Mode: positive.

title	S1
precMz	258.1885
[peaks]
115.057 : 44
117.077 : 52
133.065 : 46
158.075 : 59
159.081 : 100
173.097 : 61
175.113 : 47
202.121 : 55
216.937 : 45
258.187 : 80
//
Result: Tentative composition C17H24NO+. A better scan would help confirm this. Some main peaks are unassigned, so the spectrum may be mixed. Eluted at 3.2 min.

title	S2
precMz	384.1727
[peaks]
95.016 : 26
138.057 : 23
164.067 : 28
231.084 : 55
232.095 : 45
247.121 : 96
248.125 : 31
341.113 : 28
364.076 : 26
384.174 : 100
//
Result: Likely Quetiapine, OCCOCCN1CCN(C2=Nc3ccccc3Sc3ccccc32)CC1 or a close isomer (C21H25N3O2S, [M+H]+). Likely class: Benzothiazepines. A better scan would help confirm this. (p = 0.88). Eluted at 3.4 min.
Peak formulas, by exact mass: 384.174 = C21H26N3O2S+ (precursor); 247.121 = C17H15N2+; 231.084 = C14H15OS+; 138.057 = C4H12NO2S+; 95.016 = C2H7O2S+
Ranked candidates for C21H25N3O2S [M+H]+: Quetiapine, OCCOCCN1CCN(C2=Nc3ccccc3Sc3ccccc32)CC1: 0.26; COCC(CO)N1CCN(C2=Nc3ccccc3Sc3ccccc32)CC1: 0.03; not listed: 0.71

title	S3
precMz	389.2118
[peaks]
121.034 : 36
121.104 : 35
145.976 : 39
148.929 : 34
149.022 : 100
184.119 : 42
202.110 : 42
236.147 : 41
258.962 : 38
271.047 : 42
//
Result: Likely formula C21H28N2O5 ([M+H]+, ion C21H29N2O5+). A better scan would help confirm this. (p = 0.72). Eluted at 3.4 min.
Peak formulas, by exact mass: 236.147 = C10H22NO5+; 149.022 = C8H5O3+
Ranked candidates for C21H28N2O5 [M+H]+: CC(NC(CCc1ccccc1)C(=O)O)C(=O)N1C(C(=O)O)CC2CCCC21: 0.33; zabiciprilat, CC(NC(CCc1ccccc1)C(=O)O)C(=O)N1C2CCC(CC2)C1C(=O)O: 0.06; not listed: 0.61

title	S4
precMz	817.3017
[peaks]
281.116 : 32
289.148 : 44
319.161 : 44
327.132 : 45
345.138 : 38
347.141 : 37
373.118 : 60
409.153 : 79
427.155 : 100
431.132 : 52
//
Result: Tentative composition C40H51Cl2N4O10+. Another ion of the same compound would help confirm this. (p = 0.52). Eluted at 3.9 min.

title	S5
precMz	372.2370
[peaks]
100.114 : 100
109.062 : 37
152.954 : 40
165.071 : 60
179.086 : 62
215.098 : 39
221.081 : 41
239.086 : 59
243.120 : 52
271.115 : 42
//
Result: Tentative composition C26H30NO+. A better scan would help confirm this. Some main peaks are unassigned, so the spectrum may be mixed. Eluted at 4.9 min.

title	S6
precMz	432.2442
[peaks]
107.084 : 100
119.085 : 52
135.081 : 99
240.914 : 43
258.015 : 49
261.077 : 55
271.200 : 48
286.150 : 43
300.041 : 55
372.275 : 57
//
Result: Tentative composition C24H35ClN3O2+. Another ion of the same compound would help confirm this. Some main peaks are unassigned, so the spectrum may be mixed. Eluted at 5.2 min.

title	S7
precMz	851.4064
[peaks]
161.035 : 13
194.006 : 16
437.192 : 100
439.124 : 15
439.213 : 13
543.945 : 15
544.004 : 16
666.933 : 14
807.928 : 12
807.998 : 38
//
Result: Tentative composition C48H60NaO12+. A better scan would help confirm this. Some main peaks are unassigned, so the spectrum may be mixed. Eluted at 5.2 min.

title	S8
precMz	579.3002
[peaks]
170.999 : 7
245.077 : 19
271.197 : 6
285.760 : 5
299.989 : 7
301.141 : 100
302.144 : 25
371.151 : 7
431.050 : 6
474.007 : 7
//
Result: Tentative composition C32H44NaO8+. A better scan would help confirm this. (p = 0.81). Eluted at 6.1 min.
Peak formulas, by exact mass: 371.151 = C21H23O6+; 245.077 = C12H14NaO4+

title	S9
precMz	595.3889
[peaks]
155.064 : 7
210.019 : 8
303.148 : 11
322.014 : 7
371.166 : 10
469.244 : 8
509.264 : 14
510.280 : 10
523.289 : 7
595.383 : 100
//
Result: Tentative composition C33H55O9+. A better scan would help confirm this. Eluted at 6.2 min.

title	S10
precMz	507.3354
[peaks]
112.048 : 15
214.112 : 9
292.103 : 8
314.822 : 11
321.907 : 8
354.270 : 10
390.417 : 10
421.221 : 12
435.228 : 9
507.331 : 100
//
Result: Tentative composition C29H47O7+. A better scan would help confirm this. Eluted at 6.2 min.

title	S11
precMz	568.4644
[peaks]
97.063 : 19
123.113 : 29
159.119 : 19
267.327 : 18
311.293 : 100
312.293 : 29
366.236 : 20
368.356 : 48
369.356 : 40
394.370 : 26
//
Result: Tentative composition C33H62NO6+. A better scan would help confirm this. Eluted at 6.5 min.

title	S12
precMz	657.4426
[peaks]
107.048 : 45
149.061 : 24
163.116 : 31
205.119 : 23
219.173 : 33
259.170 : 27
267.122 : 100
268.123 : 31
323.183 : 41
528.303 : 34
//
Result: Tentative composition C39H61O8+. A better scan would help confirm this. Eluted at 7.0 min.

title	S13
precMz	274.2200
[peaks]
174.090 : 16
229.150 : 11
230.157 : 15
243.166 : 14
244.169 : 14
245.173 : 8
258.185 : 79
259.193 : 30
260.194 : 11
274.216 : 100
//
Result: Likely formula C18H27NO ([M+H]+, ion C18H28NO+). A better scan would help confirm this. (p = 0.72). Eluted at 7.0 min.
Peak formulas, by exact mass: 274.216 = C18H28NO+ (precursor); 258.185 = C17H24NO+ (CH4 lost); 244.169 = C16H22NO+ (C2H6 lost); 174.090 = C11H12NO+
Ranked candidates for C18H27NO [M+H]+: 5,7-ditert-butyl-2-propan-2-yl-1,3-benzoxazole, CC(C)c1nc2cc(C(C)(C)C)cc(C(C)(C)C)c2o1: 0.20; CC(C)(C)c1cc(C2=NCCC2)cc(C(C)(C)C)c1O (in silico): 0.09; not listed: 0.71

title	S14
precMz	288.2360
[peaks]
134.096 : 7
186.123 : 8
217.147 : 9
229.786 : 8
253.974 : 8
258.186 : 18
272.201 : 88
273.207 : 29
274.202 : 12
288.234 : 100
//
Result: Tentative composition C19H30NO+. A better scan would help confirm this. (p = 0.77). Eluted at 7.3 min.
Peak formulas, by exact mass: 288.234 = C19H30NO+ (precursor); 272.201 = C18H26NO+ (CH4 lost); 258.186 = C17H24NO+ (C2H6 lost); 134.096 = C9H12N+

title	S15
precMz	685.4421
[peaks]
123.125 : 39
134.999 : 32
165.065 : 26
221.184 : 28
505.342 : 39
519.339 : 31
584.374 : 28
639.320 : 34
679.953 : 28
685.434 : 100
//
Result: Tentative composition C42H63NaO4P+. Another ion of the same compound would help confirm this. Eluted at 7.4 min.

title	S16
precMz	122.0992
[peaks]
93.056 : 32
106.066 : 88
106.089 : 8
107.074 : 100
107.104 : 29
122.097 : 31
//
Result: Likely formula C8H11N ([M+H]+, ion C8H12N+). (p = 0.89). Eluted at 7.6 min.
Peak formulas, by exact mass: 122.097 = C8H12N+ (precursor); 106.066 = C7H8N+ (CH4 lost)
Ranked candidates for C8H11N [M+H]+: N,N-Dimethylaniline, CN(C)c1ccccc1: 0.17; not listed: 0.83

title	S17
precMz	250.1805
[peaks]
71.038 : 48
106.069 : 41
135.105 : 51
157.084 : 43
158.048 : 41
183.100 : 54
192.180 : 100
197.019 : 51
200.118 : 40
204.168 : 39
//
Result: Tentative composition C15H24NO2+. Some main peaks are unassigned, so the spectrum may be mixed. Eluted at 7.8 min.

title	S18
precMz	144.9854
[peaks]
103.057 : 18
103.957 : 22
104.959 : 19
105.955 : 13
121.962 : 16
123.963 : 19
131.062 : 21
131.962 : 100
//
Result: Reads as inorganic or metal-containing ion. (p = 0.80). Eluted at 7.9 min.

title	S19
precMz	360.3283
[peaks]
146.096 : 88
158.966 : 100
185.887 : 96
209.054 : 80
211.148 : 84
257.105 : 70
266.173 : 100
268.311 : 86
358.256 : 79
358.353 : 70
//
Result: Tentative composition C22H43NNaO+. Another ion of the same compound would help confirm this. Some main peaks are unassigned, so the spectrum may be mixed. Eluted at 7.9 min.

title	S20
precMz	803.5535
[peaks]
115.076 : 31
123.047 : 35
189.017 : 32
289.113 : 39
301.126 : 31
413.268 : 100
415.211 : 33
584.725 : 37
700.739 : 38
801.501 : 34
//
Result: Tentative composition C48H76NaO8+. A better scan would help confirm this. Some main peaks are unassigned, so the spectrum may be mixed. Eluted at 8.0 min.

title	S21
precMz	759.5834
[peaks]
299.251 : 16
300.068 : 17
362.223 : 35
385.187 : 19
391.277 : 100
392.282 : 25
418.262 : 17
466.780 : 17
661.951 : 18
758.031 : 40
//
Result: Tentative composition C44H80NaO8+. A better scan would help confirm this. Some main peaks are unassigned, so the spectrum may be mixed. Eluted at 8.0 min.

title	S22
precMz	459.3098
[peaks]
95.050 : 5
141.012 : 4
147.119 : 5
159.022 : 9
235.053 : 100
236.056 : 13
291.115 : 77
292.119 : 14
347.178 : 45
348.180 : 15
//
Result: Tentative composition C28H44O3P+. Likely class: Benzene and substituted derivatives. (p = 0.66). Eluted at 8.0 min.
Peak formulas, by exact mass: 347.178 = C20H28O3P+; 291.115 = C16H20O3P+
Ranked candidates for C28H43O3P [M+H]+: bis(2,4-ditert-butylphenyl) hydrogen phosphite, CC(C)(C)c1ccc(OP(O)Oc2ccc(C(C)(C)C)cc2C(C)(C)C)c(C(C)(C)C)c1: 0.30; bis(2,6-ditert-butylphenyl) hydrogen phosphite, CC(C)(C)c1cccc(C(C)(C)C)c1OP(O)Oc1c(C(C)(C)C)cccc1C(C)(C)C: 0.06; bis(3,4-ditert-butylphenyl) hydrogen phosphite, CC(C)(C)c1ccc(OP(O)Oc2ccc(C(C)(C)C)c(C(C)(C)C)c2)cc1C(C)(C)C: 0.04; bis(4-tert-butylphenyl) 2-ethylhexyl phosphite, CCCCC(CC)COP(Oc1ccc(C(C)(C)C)cc1)Oc1ccc(C(C)(C)C)cc1: 0.03; not listed: 0.57

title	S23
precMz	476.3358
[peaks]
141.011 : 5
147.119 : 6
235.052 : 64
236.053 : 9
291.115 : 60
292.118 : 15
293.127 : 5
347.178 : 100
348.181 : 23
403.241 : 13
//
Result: Likely formula C28H43O3P ([M+NH4]+, ion C28H47NO3P+). Likely class: Benzene and substituted derivatives. (p = 0.86). Eluted at 8.0 min.
Peak formulas, by exact mass: 403.241 = C24H36O3P+ (C4H11N lost); 347.178 = C20H28O3P+; 293.127 = C16H22O3P+; 291.115 = C16H20O3P+
Ranked candidates for C28H43O3P [M+NH4]+: bis(2,4-ditert-butylphenyl) hydrogen phosphite, CC(C)(C)c1ccc(OP(O)Oc2ccc(C(C)(C)C)cc2C(C)(C)C)c(C(C)(C)C)c1: 0.41; not listed: 0.59

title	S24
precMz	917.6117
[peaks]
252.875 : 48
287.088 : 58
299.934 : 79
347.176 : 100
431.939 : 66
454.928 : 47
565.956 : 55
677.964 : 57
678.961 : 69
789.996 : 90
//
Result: Tentative composition C56H85O10+. A better scan would help confirm this. Some main peaks are unassigned, so the spectrum may be mixed. Eluted at 8.1 min.

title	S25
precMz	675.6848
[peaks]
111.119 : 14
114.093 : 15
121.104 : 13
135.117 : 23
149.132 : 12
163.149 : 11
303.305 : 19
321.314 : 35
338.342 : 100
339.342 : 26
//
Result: Tentatively the lipid FA 22:1 amide (C22H43NO, [2M+H]+). Another ion of the same compound would help confirm this. (p = 0.62). Eluted at 8.1 min.
Peak formulas, by exact mass: 338.342 = C22H44NO+; 321.314 = C22H41O+; 303.305 = C22H39+; 163.149 = C12H19+; 149.132 = C11H17+; 135.117 = C10H15+; 114.093 = C6H12NO+

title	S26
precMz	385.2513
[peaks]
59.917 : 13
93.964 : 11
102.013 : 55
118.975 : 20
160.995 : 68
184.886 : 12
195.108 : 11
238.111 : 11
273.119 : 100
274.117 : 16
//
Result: Tentative composition C19H37N4S2+. (p = 0.73). Eluted at 8.2 min.
Peak formulas, by exact mass: 273.119 = C11H21N4S2+
Ranked candidates for C19H36N4S2 [M+H]+: 6-(dioctylamino)-1H-1,3,5-triazine-2,4-dithione, CCCCCCCCN(CCCCCCCC)c1nc(=S)[nH]c(=S)[nH]1: 0.09; 6-[bis(2-ethylhexyl)amino]-1H-1,3,5-triazine-2,4-dithione, CCCCC(CC)CN(CC(CC)CCCC)c1nc(=S)[nH]c(=S)[nH]1: 0.06; not listed: 0.85

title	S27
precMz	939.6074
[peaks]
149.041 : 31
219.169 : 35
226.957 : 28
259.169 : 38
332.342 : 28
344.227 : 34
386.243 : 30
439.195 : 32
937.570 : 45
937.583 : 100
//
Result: Tentative composition C56H84NaO10+. Another ion of the same compound would help confirm this. Eluted at 8.2 min.

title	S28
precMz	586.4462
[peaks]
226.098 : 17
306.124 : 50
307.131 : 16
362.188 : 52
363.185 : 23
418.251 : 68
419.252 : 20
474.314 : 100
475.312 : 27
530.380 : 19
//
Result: Likely formula C36H60NO3P ([M+H]+, ion C36H61NO3P+). Likely class: Benzene and substituted derivatives. (p = 0.79). Eluted at 8.6 min.
Peak formulas, by exact mass: 530.380 = C32H53NO3P+ (C4H8 lost); 474.314 = C28H45NO3P+; 418.251 = C24H37NO3P+; 362.188 = C20H29NO3P+
Ranked candidates for C36H60NO3P [M+H]+: CCCCN(CCCC)P(=O)(Oc1ccc(C(C)(C)C)cc1C(C)(C)C)Oc1ccc(C(C)(C)C)cc1C(C)(C)C (in silico): 0.11; CC(C)(C)c1cc(C(C)(C)C)c(OP(N)(=O)Oc2c(C(C)(C)C)cc(C(C)(C)C)cc2C(C)(C)C)c(C(C)(C)C)c1 (in silico): 0.03; not listed: 0.86

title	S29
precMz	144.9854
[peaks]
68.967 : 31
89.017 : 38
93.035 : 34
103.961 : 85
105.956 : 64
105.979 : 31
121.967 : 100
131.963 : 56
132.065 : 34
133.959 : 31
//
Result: Reads as inorganic or metal-containing ion. (p = 0.80). Eluted at 8.8 min.

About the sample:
MS platform: maXis
Sample: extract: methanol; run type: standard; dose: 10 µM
Project: NIH Pharmacologically Active Library
Accession: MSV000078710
